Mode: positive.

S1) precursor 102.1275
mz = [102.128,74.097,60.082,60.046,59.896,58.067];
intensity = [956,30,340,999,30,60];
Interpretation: Ion formula probably C6H16N+. Much of the strong signal is not assigned to this ion. tR 3.7 min.

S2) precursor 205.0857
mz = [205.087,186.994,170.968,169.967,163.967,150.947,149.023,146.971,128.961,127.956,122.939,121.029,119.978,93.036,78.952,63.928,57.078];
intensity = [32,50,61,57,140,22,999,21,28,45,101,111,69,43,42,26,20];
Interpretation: [M+H-H2O]+ of C12H14O4; probably Monobutyl phthalate, CCCCOC(=O)c1ccccc1C(=O)O or a near isomer. Class: Benzene and substituted derivatives. Confidence 0.82. tR 11.4 min.
Peaks:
- 205.087 = precursor
- 149.023 = C8H5O3+
- 121.029 = C7H5O2+
Ranked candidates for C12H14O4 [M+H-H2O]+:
- Monobutyl phthalate, CCCCOC(=O)c1ccccc1C(=O)O: 0.39
- something else: 0.61

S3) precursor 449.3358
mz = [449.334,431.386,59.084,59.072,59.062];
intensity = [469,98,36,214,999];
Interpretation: Ion formula probably C29H46NaO2+. This ion alone may not settle the call. tR 5.1 min.

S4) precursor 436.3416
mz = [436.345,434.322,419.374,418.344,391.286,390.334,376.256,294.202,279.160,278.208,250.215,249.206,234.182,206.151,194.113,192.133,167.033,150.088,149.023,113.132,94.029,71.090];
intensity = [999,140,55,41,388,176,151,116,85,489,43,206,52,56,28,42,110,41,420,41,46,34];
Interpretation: Ion formula C26H46NO4+; adduct and structure open. Class: Benzene and substituted derivatives. A better scan would help confirm this. Confidence 0.94. tR 3.9 min.
Peaks:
- 436.345 = precursor
- 391.286 = C24H39O4+
- 390.334 = C25H44NO2+
- 279.160 = C16H23O4+
- 278.208 = C17H28NO2+
- 250.215 = C16H28NO+
- 249.206 = C13H29O4+
- 167.033 = C8H7O4+
- 149.023 = C8H5O3+
- 113.132 = C8H17+

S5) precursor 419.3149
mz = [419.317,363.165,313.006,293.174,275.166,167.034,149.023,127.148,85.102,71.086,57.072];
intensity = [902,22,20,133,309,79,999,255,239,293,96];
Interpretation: [M+H]+ of C26H42O4; probably Diisononyl phthalate, CC(C)CCCCCCOC(=O)c1ccccc1C(=O)OCCCCCCC(C)C or a near isomer. Class: Benzene and substituted derivatives. Confidence 0.76. tR 4.7 min.
Peaks:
- 419.317 = precursor
- 293.174 = C17H25O4+
- 275.166 = C17H23O3+
- 167.034 = C8H7O4+
- 149.023 = C8H5O3+
- 127.148 = C9H19+
- 85.102 = C6H13+
- 71.086 = C5H11+
Ranked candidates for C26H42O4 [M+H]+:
- Diisononyl phthalate, CC(C)CCCCCCOC(=O)c1ccccc1C(=O)OCCCCCCC(C)C: 0.76
- Bis(3,5,5-trimethylhexyl) phthalate, CC(CCOC(=O)c1ccccc1C(=O)OCCC(C)CC(C)(C)C)CC(C)(C)C: 0.08
- something else: 0.16

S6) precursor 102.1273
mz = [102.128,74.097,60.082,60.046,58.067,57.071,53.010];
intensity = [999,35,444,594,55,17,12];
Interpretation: Ion formula probably C6H16N+. tR 5.1 min.

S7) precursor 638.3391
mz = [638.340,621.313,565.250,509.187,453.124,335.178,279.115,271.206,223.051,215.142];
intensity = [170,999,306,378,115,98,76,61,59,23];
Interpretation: Ion formula probably C33H54NO7P2+. Confidence 0.59. tR 4.7 min.
Peaks:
- 638.340 = precursor
- 621.313 = C33H51O7P2+
- 565.250 = C29H43O7P2+
- 509.187 = C25H35O7P2+
- 453.124 = C21H27O7P2+
- 271.206 = C19H27O+
Ranked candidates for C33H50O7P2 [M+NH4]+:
- CC(C)(C)c1ccc(OP2OCC3(CO2)COP(=O)(Oc2ccc(C(C)(C)C)cc2C(C)(C)C)OC3)c(C(C)(C)C)c1: 0.39
- something else: 0.61

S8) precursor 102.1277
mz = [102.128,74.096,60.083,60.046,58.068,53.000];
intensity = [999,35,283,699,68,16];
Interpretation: Ion formula probably C6H16N+. tR 4.7 min.

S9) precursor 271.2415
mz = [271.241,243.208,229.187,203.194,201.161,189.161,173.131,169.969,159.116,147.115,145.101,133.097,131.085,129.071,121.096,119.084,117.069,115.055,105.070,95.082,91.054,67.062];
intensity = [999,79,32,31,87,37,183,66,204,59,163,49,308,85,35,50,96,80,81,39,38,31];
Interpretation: Ion formula probably C20H31+. Confidence 0.80. tR 10.3 min.
Peaks:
- 271.241 = precursor
- 243.208 = C18H27+
- 189.161 = C14H21+
- 173.131 = C13H17+
- 159.116 = C12H15+
- 145.101 = C11H13+
- 131.085 = C10H11+
- 129.071 = C10H9+
- 119.084 = C9H11+
- 117.069 = C9H9+
- 115.055 = C9H7+
- 105.070 = C8H9+
- 91.054 = C7H7+

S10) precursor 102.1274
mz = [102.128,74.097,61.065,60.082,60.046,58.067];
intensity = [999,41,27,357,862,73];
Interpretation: C6H16N+; most likely C6H15N as [M+H]+. No structure assigned. tR 4.2 min.

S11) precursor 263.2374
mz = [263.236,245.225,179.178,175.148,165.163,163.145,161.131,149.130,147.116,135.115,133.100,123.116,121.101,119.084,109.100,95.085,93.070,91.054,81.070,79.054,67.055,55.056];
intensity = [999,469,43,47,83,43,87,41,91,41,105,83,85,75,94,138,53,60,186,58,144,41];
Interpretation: Ion formula C18H31O+; adduct and structure open. Confidence 1.00. tR 10.5 min.
Peaks:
- 263.236 = precursor
- 245.225 = C18H29+
- 179.178 = C13H23+
- 175.148 = C13H19+
- 165.163 = C12H21+
- 161.131 = C12H17+
- 147.116 = C11H15+
- 135.115 = C10H15+
- 133.100 = C10H13+
- 123.116 = C9H15+
- 121.101 = C9H13+
- 119.084 = C9H11+
- 109.100 = C8H13+
- 95.085 = C7H11+
- 93.070 = C7H9+
- 91.054 = C7H7+
- 81.070 = C6H9+
- 79.054 = C6H7+
- 67.055 = C5H7+

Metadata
Method: QTOF positive mode
Run type: pooled QC
Dataset: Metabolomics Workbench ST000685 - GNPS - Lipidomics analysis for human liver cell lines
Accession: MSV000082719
